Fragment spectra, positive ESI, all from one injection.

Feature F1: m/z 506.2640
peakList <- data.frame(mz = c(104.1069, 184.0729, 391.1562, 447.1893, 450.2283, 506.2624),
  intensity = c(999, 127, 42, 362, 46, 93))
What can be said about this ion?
A weak lead: LPC 14:0, C22H46NO7P, [M+K]+. (p = 0.62). RT 736 s.
Peaks:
- 506.2624 = C22H46KNO7P+ precursor
- 447.1893 = C19H37KO7P+ (C3H9N lost)
- 104.1069 = C5H14NO+

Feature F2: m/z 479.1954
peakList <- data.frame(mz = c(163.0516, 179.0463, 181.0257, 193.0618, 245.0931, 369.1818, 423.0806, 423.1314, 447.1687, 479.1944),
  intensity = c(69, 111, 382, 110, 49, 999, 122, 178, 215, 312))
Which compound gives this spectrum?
Losses from the precursor: CH4O to 447.1687, C4H8 to 423.1314. Ranked ion formulas (unconfirmed): C21H37O8P2+, score 0.09. RT 702 s.

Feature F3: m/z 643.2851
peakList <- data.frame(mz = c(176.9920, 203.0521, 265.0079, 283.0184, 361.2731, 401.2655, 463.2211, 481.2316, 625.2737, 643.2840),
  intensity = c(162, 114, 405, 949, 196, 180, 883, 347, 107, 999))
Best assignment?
Probably LPI 20:4, C29H49O12P, as [M+Na]+. (p = 0.90). RT 664 s.
Peaks:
- 643.2840 = C29H49NaO12P+ precursor
- 625.2737 = C29H47NaO11P+ (H2O lost)
- 481.2316 = C23H39NaO7P+
- 463.2211 = C23H37NaO6P+
- 361.2731 = C23H37O3+
- 283.0184 = C6H13NaO9P+
- 265.0079 = C6H11NaO8P+
- 203.0521 = C6H12NaO6+
- 176.9920 = C3H7NaO5P+

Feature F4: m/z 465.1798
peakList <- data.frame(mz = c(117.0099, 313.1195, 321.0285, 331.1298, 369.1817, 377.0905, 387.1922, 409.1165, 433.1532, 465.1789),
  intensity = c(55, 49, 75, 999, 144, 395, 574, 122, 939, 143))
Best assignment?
Losses from the precursor: CH4O to 433.1532, C4H8 to 409.1165. Ranked ion formulas (unconfirmed): C20H35O8P2+, score 0.60. The first would be C20H34O8P2 as [M+H]+. If C20H35O8P2+: peaks explained: 433.1532 C19H31O7P2+, 409.1165 C16H27O8P2+, 377.0905 C15H23O7P2+, 369.1817 C19H30O5P+, 321.0285 C11H15O7P2+, 313.1195 C15H22O5P+. RT 614 s.

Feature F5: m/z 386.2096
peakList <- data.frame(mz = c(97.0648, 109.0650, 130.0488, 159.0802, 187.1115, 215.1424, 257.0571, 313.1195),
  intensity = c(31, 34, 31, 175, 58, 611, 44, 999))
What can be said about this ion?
Ranked ion formulas (unconfirmed): C19H33NO5P+, score 0.78. The first would be C19H32NO5P as [M+H]+. If C19H33NO5P+: assigned ions: 313.1195 C15H22O5P+, 257.0571 C11H14O5P+, 215.1424 C15H19O+, 187.1115 C13H15O+, 159.0802 C11H11O+. RT 713 s.

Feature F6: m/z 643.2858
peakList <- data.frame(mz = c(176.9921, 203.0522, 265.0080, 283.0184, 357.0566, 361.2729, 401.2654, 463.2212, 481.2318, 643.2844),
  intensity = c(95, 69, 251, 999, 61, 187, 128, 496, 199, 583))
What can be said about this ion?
A weak lead: LPI 20:4, C29H49O12P, [M+Na]+. (p = 0.56). RT 601 s.
Peaks:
- 643.2844 = C29H49NaO12P+ precursor
- 481.2318 = C23H39NaO7P+
- 463.2212 = C23H37NaO6P+
- 361.2729 = C23H37O3+
- 283.0184 = C6H13NaO9P+
- 265.0080 = C6H11NaO8P+
- 203.0522 = C6H12NaO6+
- 176.9921 = C3H7NaO5P+

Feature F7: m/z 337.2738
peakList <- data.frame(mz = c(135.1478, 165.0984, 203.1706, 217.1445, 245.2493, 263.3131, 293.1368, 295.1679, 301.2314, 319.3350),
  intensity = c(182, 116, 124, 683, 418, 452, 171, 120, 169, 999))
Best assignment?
Ion formula probably C21H37O3+. Much of the strong signal is not assigned to this ion. RT 638 s.

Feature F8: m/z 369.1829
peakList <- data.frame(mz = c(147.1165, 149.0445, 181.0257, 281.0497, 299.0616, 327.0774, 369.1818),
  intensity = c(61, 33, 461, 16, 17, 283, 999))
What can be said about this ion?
Small ions: 149.0445 C5H9O5+, 147.1165 C11H15+. RT 722 s.

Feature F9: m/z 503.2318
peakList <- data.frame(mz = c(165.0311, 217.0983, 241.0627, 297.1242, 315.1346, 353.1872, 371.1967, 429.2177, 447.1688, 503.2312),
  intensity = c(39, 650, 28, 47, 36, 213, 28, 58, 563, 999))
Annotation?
Losses from the precursor: C4H8 to 447.1688. Ranked ion formulas (unconfirmed): C24H41O7P2+, score 0.66. The first would be C24H40O7P2 as [M+H]+. If C24H41O7P2+: fragment formulas: 447.1688 C20H33O7P2+, 353.1872 C19H30O4P+, 297.1242 C15H22O4P+, 241.0627 C11H14O4P+, 217.0983 C10H18O3P+, 165.0311 C5H10O4P+. RT 707 s.

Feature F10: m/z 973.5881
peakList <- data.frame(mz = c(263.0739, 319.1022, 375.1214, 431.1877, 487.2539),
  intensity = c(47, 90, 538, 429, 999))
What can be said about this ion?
Ion formula probably C58H87O8P2+. A better scan would help confirm this. (p = 0.82). RT 770 s.
Chance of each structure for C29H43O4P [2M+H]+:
- CC(C)(C)c1cc2c(c(C(C)(C)C)c1)OP(=O)(O)Oc1c(cc(C(C)(C)C)cc1C(C)(C)C)C2 (0.30)
- not listed (0.70)

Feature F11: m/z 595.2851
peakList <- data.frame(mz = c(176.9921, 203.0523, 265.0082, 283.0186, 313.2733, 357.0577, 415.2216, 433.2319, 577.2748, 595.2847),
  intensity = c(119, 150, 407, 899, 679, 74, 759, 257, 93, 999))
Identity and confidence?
Probably LPI 16:0, C25H49O12P, as [M+Na]+. (p = 0.84). RT 743 s.
Peaks:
- 595.2847 = C25H49NaO12P+ precursor
- 577.2748 = C25H47NaO11P+ (H2O lost)
- 433.2319 = C19H39NaO7P+
- 415.2216 = C19H37NaO6P+
- 357.0577 = C11H18O11P+
- 313.2733 = C19H37O3+
- 283.0186 = C6H13NaO9P+
- 265.0082 = C6H11NaO8P+
- 203.0523 = C6H12NaO6+
- 176.9921 = C3H7NaO5P+

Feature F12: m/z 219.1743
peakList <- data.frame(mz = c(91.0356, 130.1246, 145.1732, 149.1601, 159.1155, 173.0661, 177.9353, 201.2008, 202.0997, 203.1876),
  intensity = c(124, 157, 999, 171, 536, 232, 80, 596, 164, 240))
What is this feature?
The ion is C15H23O+. A better scan would help confirm this. Much of the strong signal is not assigned to this ion. RT 702 s.

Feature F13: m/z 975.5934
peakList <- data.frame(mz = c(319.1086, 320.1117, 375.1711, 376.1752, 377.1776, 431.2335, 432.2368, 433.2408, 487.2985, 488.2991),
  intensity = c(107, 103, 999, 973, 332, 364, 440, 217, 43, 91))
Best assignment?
Ion formula probably C58H87O8P2+. What was isolated is the M+2 isotope of that ion. RT 771 s.

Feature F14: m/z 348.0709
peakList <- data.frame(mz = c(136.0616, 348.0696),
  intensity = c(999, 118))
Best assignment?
Tentatively adenosine 5'-monophosphate, Nc1ncnc2c1ncn2C1OC(COP(=O)(O)O)C(O)C1O or a related isomer (C10H14N5O7P, [M+H]+). (p = 0.61). RT 604 s.
Chance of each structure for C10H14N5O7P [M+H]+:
- adenosine 5'-monophosphate, Nc1ncnc2c1ncn2C1OC(COP(=O)(O)O)C(O)C1O (0.41)
- 2'-Adenylic acid, Nc1ncnc2c1ncn2C1OC(CO)C(O)C1OP(=O)(O)O (0.12)
- 3'-AMP, Nc1ncnc2c1ncn2C1OC(CO)C(OP(=O)(O)O)C1O (0.10)
- Alpha-adenosine monophosphate, Nc1ncnc2ncn(C3OC(COP(=O)(O)O)C(O)C3O)c12 (0.03)
- not listed (0.34)
Peaks:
- 348.0696 = C10H15N5O7P+ precursor
- 136.0616 = C5H6N5+

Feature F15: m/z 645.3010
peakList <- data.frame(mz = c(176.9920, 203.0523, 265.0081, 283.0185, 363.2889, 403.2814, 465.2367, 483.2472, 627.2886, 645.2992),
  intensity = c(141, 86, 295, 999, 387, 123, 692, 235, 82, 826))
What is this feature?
Losses from the precursor: C6H10O5 to 483.2472, C6H12O6 to 465.2367. RT 715 s.

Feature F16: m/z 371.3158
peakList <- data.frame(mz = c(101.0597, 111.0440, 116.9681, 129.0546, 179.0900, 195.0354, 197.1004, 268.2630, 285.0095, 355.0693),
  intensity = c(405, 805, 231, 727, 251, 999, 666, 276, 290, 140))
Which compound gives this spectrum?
C22H43O4+; most likely C22H42O4 as [M+H]+. No structure assigned. RT 600 s.

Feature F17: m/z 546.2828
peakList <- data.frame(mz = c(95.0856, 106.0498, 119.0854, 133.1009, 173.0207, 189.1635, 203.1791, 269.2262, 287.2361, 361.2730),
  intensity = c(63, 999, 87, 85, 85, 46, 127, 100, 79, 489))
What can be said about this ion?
Probably LPS 20:4, C26H44NO9P, as [M+H]+. (p = 0.90). RT 632 s.
Peaks:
- 361.2730 = C23H37O3+
- 287.2361 = C20H31O+
- 269.2262 = C20H29+
- 203.1791 = C15H23+
- 189.1635 = C14H21+
- 173.0207 = C3H10O6P+
- 133.1009 = C10H13+
- 119.0854 = C9H11+
- 106.0498 = C3H8NO3+
- 95.0856 = C7H11+

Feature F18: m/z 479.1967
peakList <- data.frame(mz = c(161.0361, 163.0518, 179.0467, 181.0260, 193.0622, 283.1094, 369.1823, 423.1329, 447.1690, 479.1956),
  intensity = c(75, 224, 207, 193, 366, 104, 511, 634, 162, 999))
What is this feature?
Ion formula probably C21H37O8P2+. (p = 0.58). RT 766 s.
Peaks:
- 479.1956 = C21H37O8P2+ precursor
- 447.1690 = C20H33O7P2+ (CH4O lost)
- 423.1329 = C17H29O8P2+ (C4H8 lost)
- 369.1823 = C19H30O5P+
- 283.1094 = C14H20O4P+
- 193.0622 = C7H14O4P+
- 181.0260 = C5H10O5P+
- 179.0467 = C6H12O4P+
- 163.0518 = C6H12O3P+
- 161.0361 = C6H10O3P+

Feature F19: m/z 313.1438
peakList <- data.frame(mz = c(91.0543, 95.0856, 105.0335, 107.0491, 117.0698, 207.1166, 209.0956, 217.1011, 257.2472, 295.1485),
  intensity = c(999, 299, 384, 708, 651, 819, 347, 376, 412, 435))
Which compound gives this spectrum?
Ion formula probably C19H21O4+. (p = 0.50). RT 694 s.
Peaks:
- 217.1011 = C17H13+ (C2H8O4 lost)
- 209.0956 = C15H13O+
- 207.1166 = C16H15+
- 117.0698 = C9H9+
- 107.0491 = C7H7O+
- 105.0335 = C7H5O+
- 95.0856 = C7H11+
- 91.0543 = C7H7+

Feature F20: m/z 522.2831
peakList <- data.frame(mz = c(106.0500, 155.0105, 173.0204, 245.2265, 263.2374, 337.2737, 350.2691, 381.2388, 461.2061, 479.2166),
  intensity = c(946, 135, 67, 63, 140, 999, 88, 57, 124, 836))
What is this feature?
Probably LPS 18:2, C24H44NO9P, as [M+H]+. (p = 0.73). RT 727 s.
Peaks:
- 381.2388 = C18H38O6P+
- 350.2691 = C21H36NO3+
- 337.2737 = C21H37O3+
- 263.2374 = C18H31O+
- 245.2265 = C18H29+
- 173.0204 = C3H10O6P+
- 155.0105 = C3H8O5P+
- 106.0500 = C3H8NO3+

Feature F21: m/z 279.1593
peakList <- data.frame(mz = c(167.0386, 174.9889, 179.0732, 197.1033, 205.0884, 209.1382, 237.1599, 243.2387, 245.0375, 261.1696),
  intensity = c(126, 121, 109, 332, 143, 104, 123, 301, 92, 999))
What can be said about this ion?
Ion formula probably C16H23O4+. A better scan would help confirm this. Much of the strong signal is not assigned to this ion. RT 698 s.

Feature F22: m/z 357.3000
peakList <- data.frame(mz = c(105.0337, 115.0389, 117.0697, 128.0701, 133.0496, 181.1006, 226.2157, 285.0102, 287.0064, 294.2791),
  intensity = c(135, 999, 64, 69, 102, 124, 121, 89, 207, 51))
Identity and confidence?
Ion formula probably C21H41O4+. (p = 0.70). RT 738 s.
Peaks:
- 133.0496 = C5H9O4+
- 117.0697 = C9H9+
- 115.0389 = C5H7O3+
- 105.0337 = C7H5O+

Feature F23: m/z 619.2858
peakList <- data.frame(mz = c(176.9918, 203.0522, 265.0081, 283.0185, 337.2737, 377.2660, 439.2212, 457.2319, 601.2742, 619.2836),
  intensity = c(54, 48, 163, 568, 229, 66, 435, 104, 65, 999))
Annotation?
A weak lead: LPI 18:2, C27H49O12P, [M+Na]+. (p = 0.63). RT 635 s.
Peaks:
- 619.2836 = C27H49NaO12P+ precursor
- 601.2742 = C27H47NaO11P+ (H2O lost)
- 457.2319 = C21H39NaO7P+
- 439.2212 = C21H37NaO6P+
- 377.2660 = C21H38NaO4+
- 337.2737 = C21H37O3+
- 283.0185 = C6H13NaO9P+
- 265.0081 = C6H11NaO8P+
- 203.0522 = C6H12NaO6+
- 176.9918 = C3H7NaO5P+

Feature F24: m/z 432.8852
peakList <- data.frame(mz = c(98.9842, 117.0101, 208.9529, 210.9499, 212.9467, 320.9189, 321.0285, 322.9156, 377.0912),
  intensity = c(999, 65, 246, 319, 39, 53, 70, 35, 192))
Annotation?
Reads as inorganic or metal-containing ion. (p = 0.80). RT 676 s.

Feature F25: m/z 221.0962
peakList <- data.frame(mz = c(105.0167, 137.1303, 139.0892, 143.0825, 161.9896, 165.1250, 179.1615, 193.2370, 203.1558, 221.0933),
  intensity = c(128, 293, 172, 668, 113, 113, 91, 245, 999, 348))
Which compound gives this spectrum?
The ion is C16H13O+. A better scan would help confirm this. Much of the strong signal is not assigned to this ion. RT 732 s.

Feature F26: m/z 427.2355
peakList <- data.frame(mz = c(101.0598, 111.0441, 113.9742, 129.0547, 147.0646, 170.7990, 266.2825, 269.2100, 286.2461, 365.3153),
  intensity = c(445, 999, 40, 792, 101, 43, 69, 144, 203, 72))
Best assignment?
Small ions: 129.0547 C6H9O3+, 111.0441 C6H7O2+, 101.0598 C5H9O2+. RT 705 s.

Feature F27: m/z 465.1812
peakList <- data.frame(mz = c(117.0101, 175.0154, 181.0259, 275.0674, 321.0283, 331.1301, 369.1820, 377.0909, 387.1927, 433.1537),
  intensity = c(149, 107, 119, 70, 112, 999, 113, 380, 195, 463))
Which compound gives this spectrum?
Losses from the precursor: CH4O to 433.1537. Ranked ion formulas (unconfirmed): C20H35O8P2+, score 0.39. RT 754 s.

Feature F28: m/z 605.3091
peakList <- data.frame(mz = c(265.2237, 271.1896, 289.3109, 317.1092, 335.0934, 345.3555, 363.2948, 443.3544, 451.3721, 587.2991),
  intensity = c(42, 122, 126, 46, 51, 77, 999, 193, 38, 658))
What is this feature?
Ion formula probably C29H50O11P+. A better scan would help confirm this. RT 707 s.

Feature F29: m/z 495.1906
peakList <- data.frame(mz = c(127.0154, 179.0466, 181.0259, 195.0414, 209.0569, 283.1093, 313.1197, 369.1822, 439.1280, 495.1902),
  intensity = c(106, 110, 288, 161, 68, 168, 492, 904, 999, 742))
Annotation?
Losses from the precursor: C4H8 to 439.1280. Ranked ion formulas (unconfirmed): C21H37O9P2+, score 0.84. The first would be C21H36O9P2 as [M+H]+. If C21H37O9P2+: fragments: 439.1280 C17H29O9P2+, 369.1822 C19H30O5P+, 313.1197 C15H22O5P+, 283.1093 C14H20O4P+, 209.0569 C7H14O5P+, 195.0414 C6H12O5P+, 181.0259 C5H10O5P+, 179.0466 C6H12O4P+, 127.0154 C2H8O4P+. RT 606 s.

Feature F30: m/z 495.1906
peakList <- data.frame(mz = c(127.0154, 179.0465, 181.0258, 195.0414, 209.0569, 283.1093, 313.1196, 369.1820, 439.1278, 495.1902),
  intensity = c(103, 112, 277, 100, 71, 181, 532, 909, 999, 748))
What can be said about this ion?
Losses from the precursor: C4H8 to 439.1278. Ranked ion formulas (unconfirmed): C21H37O9P2+, score 0.70. The first would be C21H36O9P2 as [M+H]+. If C21H37O9P2+: fragments: 439.1278 C17H29O9P2+, 369.1820 C19H30O5P+, 313.1196 C15H22O5P+, 283.1093 C14H20O4P+, 209.0569 C7H14O5P+, 195.0414 C6H12O5P+, 181.0258 C5H10O5P+, 179.0465 C6H12O4P+, 127.0154 C2H8O4P+. RT 670 s.

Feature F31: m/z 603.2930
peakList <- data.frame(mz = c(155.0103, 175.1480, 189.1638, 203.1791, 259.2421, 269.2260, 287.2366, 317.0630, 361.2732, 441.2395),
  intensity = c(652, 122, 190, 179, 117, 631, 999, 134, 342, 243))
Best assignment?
Ion formula probably C29H48O11P+. (p = 0.69). RT 640 s.
Peaks:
- 441.2395 = C23H38O6P+
- 361.2732 = C23H37O3+
- 317.0630 = C9H18O10P+
- 287.2366 = C20H31O+
- 269.2260 = C20H29+
- 259.2421 = C19H31+
- 203.1791 = C15H23+
- 189.1638 = C14H21+
- 175.1480 = C13H19+
- 155.0103 = C3H8O5P+

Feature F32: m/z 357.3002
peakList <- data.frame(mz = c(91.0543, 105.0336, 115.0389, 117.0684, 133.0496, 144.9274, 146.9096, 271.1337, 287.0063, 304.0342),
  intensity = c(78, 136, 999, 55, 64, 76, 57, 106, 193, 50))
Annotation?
Small ions: 133.0496 C5H9O4+, 115.0389 C5H7O3+, 91.0543 C7H7+. Ranked ion formulas (unconfirmed): C21H41O4+, score 0.43. RT 611 s.

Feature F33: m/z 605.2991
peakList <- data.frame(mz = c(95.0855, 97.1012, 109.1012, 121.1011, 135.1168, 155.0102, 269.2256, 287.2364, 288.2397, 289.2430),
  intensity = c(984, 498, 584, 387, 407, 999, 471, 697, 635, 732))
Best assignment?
Small ions: 135.1168 C10H15+, 121.1011 C9H13+, 109.1012 C8H13+, 97.1012 C7H13+, 95.0855 C7H11+. RT 619 s.

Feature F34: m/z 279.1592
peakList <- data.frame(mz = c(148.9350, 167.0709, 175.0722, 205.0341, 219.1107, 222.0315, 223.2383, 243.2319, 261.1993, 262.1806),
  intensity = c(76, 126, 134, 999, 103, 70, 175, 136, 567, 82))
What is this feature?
Ion formula probably C16H23O4+. Much of the strong signal is not assigned to this ion. RT 629 s.

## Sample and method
Source: Homo sapiens
Instrument: LTQ Orbitrap Velos
Preparation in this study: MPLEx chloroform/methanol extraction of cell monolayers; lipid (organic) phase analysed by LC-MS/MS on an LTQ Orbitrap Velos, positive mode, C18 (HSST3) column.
Sample metadata: treatment: mock infection; strain: Calu-3; material: cultured lung cells, lipid extract; extract: MPLEx chloroform/methanol, organic phase (lipids); time: 36 h; method: lipidomics LC-MS/MS, positive mode, C18 column, LTQ Orbitrap Velos
Dataset: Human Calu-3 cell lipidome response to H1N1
Tags: omics, lipidomics, H7N9
